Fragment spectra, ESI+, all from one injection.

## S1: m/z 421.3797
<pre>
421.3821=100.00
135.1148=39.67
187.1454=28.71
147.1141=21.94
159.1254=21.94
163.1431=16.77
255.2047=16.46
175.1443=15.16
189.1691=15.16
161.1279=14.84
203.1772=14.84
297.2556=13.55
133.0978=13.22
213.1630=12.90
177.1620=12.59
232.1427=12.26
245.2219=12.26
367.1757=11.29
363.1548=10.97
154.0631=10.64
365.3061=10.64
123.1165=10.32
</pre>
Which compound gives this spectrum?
Tentative composition C31H49+. This ion alone may not settle the call. Elutes at 737 s.

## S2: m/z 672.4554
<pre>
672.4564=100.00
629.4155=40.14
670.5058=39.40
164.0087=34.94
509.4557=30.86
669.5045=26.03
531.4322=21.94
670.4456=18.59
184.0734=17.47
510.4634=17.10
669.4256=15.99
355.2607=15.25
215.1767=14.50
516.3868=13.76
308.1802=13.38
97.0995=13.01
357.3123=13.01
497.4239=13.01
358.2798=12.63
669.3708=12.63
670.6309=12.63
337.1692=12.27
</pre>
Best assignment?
Tentative composition C34H68NNaO8P+. Elutes at 739 s.
Assigned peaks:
  97.0995 C7H13+
  308.1802 C15H27NNaO4+
  509.4557 C32H61O4+
  531.4322 C32H60NaO4+
  629.4155 C32H63NaO8P+ (loss of C2H5N)
  672.4564 C34H68NNaO8P+ (precursor)

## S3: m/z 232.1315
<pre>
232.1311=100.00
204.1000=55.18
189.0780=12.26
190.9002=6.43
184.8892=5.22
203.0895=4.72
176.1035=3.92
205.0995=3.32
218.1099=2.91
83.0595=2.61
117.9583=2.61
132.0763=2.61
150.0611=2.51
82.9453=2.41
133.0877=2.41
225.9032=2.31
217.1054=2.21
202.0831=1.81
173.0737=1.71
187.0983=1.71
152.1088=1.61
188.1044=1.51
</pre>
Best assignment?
Tentative composition C14H18NO2+. A better scan would help confirm this. Elutes at 743 s.
Assigned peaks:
  189.0780 C11H11NO2+•
  204.1000 C12H14NO2+ (loss of C2H4)
  232.1311 C14H18NO2+ (precursor)

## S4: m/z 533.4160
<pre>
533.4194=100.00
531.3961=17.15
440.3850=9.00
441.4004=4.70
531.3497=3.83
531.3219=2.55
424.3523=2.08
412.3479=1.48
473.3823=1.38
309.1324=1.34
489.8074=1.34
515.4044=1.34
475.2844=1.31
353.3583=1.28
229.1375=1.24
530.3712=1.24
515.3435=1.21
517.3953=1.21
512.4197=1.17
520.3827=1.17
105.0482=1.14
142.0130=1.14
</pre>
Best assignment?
Fragments with one fitting formula: 142.0130 C5H4NO4+. No confident formula. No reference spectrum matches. Elutes at 746 s.

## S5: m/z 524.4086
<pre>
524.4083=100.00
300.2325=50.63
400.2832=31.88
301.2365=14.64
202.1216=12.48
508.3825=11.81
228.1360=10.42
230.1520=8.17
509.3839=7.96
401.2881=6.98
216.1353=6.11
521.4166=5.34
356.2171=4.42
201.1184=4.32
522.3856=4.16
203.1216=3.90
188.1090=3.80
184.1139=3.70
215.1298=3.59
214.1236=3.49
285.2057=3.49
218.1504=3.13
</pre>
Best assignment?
Tentative composition C34H54NO3+. Elutes at 749 s.
Assigned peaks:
  202.1216 C13H16NO+
  216.1353 C14H18NO+
  228.1360 C15H18NO+
  230.1520 C15H20NO+
  300.2325 C20H30NO+
  356.2171 C22H30NO3+
  400.2832 C25H38NO3+
  509.3839 C33H51NO3+•
  524.4083 C34H54NO3+ (precursor)

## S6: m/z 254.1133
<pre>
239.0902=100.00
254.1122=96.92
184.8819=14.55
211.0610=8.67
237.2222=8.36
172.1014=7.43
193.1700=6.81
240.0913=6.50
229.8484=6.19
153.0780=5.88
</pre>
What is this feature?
Tentative composition C14H17NNaO2+. This ion alone may not settle the call. Elutes at 752 s.
Assigned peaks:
  239.0902 C13H14NNaO2+•
  254.1122 C14H17NNaO2+ (precursor)

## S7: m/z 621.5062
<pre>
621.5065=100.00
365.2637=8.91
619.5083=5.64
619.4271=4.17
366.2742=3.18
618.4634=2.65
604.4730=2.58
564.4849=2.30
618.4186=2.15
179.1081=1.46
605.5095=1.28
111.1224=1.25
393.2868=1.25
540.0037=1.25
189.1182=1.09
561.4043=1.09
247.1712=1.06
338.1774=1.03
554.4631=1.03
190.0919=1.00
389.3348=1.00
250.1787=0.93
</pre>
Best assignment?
Tentative composition C38H69O6+. Elutes at 764 s.

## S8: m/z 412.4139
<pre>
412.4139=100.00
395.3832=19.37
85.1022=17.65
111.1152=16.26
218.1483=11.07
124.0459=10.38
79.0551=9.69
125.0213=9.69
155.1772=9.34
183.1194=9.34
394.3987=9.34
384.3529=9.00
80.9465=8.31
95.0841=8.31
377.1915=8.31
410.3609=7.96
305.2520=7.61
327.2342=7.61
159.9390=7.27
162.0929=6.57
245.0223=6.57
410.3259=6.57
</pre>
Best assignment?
Tentative composition C26H54NO2+. Elutes at 767 s.

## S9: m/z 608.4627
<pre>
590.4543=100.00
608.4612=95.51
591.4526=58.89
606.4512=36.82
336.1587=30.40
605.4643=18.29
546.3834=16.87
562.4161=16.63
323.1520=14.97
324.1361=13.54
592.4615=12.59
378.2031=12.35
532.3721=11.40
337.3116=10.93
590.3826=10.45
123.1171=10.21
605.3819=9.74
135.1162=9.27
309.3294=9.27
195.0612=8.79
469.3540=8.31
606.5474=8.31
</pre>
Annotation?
Mass differences fit C2H6O to 562.4161. Fragments with one fitting formula: 135.1162 C10H15+, 123.1171 C9H15+. No confident formula. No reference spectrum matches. Elutes at 774 s.

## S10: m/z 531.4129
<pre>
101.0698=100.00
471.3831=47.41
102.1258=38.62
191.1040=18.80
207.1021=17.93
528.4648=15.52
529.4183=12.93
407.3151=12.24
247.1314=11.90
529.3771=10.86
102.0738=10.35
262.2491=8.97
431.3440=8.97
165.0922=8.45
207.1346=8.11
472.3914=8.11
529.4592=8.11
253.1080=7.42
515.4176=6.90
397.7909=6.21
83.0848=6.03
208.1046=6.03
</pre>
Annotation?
Fragments with one fitting formula: 101.0698 C4H9N2O+, 83.0848 C6H11+. No confident formula. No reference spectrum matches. Elutes at 776 s.

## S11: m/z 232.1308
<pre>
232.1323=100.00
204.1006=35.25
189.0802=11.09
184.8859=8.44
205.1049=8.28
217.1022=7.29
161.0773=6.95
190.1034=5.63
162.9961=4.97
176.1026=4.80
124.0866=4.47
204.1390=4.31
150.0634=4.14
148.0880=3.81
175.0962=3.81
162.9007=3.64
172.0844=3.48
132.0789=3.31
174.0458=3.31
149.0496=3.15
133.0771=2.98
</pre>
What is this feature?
Tentative composition C14H18NO2+. A better scan would help confirm this. Elutes at 776 s.

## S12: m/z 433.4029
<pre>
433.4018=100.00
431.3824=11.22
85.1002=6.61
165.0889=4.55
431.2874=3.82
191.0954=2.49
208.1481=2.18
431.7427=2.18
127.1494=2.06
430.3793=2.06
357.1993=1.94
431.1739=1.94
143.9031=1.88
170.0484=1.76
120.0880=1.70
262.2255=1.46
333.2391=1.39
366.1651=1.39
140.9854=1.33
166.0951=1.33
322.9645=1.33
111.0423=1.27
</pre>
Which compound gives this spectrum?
Fragments with one fitting formula: 85.1002 C6H13+. Tentative formulas, best first: C29H53O2+, score 0.38. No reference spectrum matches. Elutes at 812 s.

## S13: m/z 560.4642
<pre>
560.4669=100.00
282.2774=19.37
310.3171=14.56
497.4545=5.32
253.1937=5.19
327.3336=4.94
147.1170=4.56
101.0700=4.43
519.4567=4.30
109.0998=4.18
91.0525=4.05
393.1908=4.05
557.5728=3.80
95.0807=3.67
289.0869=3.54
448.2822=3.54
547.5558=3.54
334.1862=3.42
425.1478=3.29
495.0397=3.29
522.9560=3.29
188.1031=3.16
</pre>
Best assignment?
Fragments with one fitting formula: 147.1170 C11H15+, 101.0700 C4H9N2O+. No confident formula. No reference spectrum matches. Elutes at 813 s.

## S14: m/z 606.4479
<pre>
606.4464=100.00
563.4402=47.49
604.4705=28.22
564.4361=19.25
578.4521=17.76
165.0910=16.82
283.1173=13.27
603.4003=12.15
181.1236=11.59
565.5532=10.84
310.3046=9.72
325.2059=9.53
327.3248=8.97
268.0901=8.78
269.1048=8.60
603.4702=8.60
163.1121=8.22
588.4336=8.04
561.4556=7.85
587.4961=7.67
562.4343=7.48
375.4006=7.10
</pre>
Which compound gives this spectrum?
Mass differences fit H2O to 588.4336, CO to 578.4521, C2H2O to 564.4361, HNCO to 563.4402. Fragments with one fitting formula: 165.0910 C10H13O2+. No confident formula. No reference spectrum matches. Elutes at 813 s.

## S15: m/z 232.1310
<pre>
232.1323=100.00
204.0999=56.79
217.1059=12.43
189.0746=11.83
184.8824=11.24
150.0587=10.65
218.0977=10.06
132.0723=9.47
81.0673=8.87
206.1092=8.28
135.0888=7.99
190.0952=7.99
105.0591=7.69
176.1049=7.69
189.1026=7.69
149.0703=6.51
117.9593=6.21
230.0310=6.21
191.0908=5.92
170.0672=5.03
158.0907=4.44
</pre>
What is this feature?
Tentative composition C14H18NO2+. This spectrum alone may not be enough to confirm it. Elutes at 814 s.

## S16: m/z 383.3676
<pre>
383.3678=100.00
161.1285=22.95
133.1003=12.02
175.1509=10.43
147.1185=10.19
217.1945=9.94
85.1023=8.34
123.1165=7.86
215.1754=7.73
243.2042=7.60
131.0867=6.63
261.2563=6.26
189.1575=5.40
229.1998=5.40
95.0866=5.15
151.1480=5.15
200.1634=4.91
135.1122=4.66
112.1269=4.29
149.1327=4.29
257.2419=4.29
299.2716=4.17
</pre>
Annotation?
The ion is C28H47+. A better scan would help confirm this. Elutes at 818 s.

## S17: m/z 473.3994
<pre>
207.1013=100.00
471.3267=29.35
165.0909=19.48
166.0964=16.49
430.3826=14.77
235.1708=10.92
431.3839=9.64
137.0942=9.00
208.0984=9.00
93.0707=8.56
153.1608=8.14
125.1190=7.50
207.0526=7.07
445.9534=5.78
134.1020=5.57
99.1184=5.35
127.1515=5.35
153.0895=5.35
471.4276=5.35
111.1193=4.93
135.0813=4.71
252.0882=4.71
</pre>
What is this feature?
Tentatively alpha-TOCHOPHERYL ACETATE, CC(=O)Oc1c(C)c(C)c2c(c1C)CCC(C)(CCCC(C)CCCC(C)CCCC(C)C)O2 or a related isomer (C31H52O3, [M+H]+). This spectrum alone may not be enough to confirm it. Elutes at 846 s.
Chance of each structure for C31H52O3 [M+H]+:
  alpha-TOCHOPHERYL ACETATE, CC(=O)Oc1c(C)c(C)c2c(c1C)CCC(C)(CCCC(C)CCCC(C)CCCC(C)C)O2 0.19
  CCC1COc2c(C)c(C)c(OC(C)=O)c(C)c2C1CCC(C)CCCC(C)CCCC(C)C 0.05
  CCCCCCCCCCCCCCCCC1(C)CCc2c(C)c(OC(C)=O)c(C)c(C)c2O1 0.04
  other 0.72
Assigned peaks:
  137.0942 C9H13O+
  153.0895 C9H13O2+
  165.0909 C10H13O2+
  166.0964 C10H14O2+•
  207.1013 C12H15O3+
  431.3839 C29H51O2+ (loss of C2H2O)

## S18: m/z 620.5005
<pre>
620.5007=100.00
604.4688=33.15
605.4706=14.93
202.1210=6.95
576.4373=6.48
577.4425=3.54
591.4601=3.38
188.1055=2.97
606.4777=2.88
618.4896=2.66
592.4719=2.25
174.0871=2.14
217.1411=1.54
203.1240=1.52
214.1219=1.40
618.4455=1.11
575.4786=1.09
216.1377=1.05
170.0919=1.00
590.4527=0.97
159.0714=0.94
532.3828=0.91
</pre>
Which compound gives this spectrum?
Tentative formulas, best first: C34H71NO6P+, score 0.50. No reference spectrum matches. Elutes at 872 s.

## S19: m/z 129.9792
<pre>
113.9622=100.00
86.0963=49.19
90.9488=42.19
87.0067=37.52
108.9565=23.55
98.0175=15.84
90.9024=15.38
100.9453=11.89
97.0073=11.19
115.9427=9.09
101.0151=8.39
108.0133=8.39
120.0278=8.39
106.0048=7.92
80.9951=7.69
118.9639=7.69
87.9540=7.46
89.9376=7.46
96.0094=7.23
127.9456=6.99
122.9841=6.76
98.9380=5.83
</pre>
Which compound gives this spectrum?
No confident formula. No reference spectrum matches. Elutes at 898 s.

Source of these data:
Sample origin: Mus musculus
MS platform: maXis
Study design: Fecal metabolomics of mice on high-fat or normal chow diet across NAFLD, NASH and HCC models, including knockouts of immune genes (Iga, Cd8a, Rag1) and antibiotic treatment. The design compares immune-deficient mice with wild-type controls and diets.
Antibiotics: none
Time: 6 months
Extract: ethanol-water (9:1)
Method: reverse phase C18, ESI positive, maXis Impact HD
Genotype: wild type
Strain: C57Bl/6
Treatment: normal chow diet
Material: feces
Project: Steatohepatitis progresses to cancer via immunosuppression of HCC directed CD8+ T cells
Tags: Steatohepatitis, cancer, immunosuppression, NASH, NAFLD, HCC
